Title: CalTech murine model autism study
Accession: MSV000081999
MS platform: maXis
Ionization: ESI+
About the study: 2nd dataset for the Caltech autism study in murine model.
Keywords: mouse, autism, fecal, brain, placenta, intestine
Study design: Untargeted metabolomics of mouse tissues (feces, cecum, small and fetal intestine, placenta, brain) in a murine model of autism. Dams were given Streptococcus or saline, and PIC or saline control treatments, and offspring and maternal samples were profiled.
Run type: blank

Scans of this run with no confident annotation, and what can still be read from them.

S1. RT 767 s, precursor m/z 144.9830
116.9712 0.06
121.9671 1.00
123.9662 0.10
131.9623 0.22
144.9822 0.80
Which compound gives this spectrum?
Reads as inorganic or metal-containing ion. A better scan would help confirm this.

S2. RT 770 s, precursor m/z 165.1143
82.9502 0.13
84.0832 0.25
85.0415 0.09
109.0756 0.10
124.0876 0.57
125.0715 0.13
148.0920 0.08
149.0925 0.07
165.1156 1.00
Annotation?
No annotation.

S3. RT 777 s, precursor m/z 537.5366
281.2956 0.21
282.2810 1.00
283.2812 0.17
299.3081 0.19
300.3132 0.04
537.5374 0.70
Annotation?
The ion is C34H69N2O2+. A better scan would help confirm this.

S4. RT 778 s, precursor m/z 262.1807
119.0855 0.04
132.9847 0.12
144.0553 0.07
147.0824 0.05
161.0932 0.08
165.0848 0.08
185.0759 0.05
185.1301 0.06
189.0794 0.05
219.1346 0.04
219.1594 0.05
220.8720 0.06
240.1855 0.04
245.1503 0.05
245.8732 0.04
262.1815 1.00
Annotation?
The ion is C16H24NO2+. A better scan would help confirm this.

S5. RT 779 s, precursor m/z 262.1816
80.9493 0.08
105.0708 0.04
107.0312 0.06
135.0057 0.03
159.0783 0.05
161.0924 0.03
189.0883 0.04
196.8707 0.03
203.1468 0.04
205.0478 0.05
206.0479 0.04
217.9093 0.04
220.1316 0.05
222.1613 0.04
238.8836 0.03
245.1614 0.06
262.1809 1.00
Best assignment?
The ion is C16H24NO2+. A better scan would help confirm this.

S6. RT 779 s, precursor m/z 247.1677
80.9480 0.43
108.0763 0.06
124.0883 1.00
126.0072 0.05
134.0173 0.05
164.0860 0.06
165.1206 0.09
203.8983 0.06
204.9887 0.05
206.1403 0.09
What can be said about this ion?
Best ion formula, uncertain: C12H19N6+. A better scan would help confirm this.

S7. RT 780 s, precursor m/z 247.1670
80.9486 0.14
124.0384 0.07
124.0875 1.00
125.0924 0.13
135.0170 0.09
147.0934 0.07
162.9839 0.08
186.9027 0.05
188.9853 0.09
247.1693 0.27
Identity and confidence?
Best ion formula, uncertain: C12H19N6+. A better scan would help confirm this.

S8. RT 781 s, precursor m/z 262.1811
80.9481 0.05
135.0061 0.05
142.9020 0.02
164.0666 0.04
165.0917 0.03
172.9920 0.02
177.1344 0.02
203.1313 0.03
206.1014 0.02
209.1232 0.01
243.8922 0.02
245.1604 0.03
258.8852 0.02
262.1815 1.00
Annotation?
Best ion formula, uncertain: C16H24NO2+. A better scan would help confirm this.

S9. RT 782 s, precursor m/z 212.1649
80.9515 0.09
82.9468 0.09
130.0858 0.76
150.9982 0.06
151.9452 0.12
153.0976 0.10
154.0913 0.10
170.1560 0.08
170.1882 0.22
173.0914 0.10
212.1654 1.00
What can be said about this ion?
Likely formula C12H21NO2 ([M+H]+, ion C12H22NO2+).

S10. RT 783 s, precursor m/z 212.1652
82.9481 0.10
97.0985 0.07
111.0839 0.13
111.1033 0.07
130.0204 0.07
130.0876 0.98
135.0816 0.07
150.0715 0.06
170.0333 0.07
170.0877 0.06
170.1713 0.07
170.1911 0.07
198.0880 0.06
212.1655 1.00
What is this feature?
The ion is C12H22NO2+. A better scan would help confirm this.

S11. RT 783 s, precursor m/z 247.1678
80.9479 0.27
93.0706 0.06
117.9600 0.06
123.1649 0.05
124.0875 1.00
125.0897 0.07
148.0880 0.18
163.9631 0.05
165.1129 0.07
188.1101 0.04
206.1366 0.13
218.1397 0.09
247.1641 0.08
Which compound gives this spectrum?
Best ion formula, uncertain: C12H19N6+. A better scan would help confirm this.

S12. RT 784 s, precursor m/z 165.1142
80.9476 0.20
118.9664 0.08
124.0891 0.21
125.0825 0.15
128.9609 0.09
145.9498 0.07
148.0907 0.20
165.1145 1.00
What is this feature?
Best ion formula, uncertain: C8H13N4+. A better scan would help confirm this.

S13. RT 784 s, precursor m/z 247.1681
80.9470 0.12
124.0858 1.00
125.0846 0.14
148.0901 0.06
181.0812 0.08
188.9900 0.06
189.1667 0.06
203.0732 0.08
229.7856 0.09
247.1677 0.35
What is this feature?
Best ion formula, uncertain: C12H19N6+. A better scan would help confirm this.

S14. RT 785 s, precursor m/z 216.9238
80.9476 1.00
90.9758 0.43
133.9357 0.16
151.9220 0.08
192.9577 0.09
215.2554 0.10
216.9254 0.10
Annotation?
Reads as inorganic or metal-containing ion.

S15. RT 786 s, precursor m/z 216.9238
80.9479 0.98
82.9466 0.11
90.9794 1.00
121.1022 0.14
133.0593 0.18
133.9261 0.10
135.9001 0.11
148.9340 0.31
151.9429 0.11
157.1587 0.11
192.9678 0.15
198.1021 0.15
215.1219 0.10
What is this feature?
Reads as salt cluster ion (C2O2ClF3Na3+).

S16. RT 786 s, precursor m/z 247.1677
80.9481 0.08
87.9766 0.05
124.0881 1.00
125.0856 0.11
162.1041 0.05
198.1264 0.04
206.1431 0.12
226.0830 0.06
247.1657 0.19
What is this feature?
Best ion formula, uncertain: C12H19N6+. A better scan would help confirm this.

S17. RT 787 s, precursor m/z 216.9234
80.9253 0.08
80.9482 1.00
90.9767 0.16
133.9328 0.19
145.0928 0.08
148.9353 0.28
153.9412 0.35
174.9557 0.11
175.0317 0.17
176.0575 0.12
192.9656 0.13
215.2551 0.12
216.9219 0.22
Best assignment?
Reads as inorganic or metal-containing ion.

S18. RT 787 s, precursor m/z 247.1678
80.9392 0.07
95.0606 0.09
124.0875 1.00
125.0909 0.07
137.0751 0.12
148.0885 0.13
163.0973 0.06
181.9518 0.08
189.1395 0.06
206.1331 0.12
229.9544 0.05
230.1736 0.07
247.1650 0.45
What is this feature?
Best ion formula, uncertain: C16H23O2+.

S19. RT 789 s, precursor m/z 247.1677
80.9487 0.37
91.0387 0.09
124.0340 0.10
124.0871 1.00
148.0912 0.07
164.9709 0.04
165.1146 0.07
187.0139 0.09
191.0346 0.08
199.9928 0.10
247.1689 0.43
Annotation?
Best ion formula, uncertain: C12H19N6+. A better scan would help confirm this.

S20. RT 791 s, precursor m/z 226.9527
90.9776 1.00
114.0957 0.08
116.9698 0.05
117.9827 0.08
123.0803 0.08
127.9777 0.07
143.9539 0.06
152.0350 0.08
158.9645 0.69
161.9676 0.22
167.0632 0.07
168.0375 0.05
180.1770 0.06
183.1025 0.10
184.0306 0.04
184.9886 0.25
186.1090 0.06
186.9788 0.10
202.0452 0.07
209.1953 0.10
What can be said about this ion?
Reads as inorganic or metal-containing ion.

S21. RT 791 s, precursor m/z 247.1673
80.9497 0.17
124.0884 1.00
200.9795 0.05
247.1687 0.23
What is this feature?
Best ion formula, uncertain: C12H19N6+. A better scan would help confirm this.

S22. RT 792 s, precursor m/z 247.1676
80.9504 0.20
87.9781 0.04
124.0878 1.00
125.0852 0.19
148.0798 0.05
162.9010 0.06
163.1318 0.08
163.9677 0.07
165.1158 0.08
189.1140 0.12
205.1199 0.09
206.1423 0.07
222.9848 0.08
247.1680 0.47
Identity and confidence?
Best ion formula, uncertain: C12H19N6+. A better scan would help confirm this.
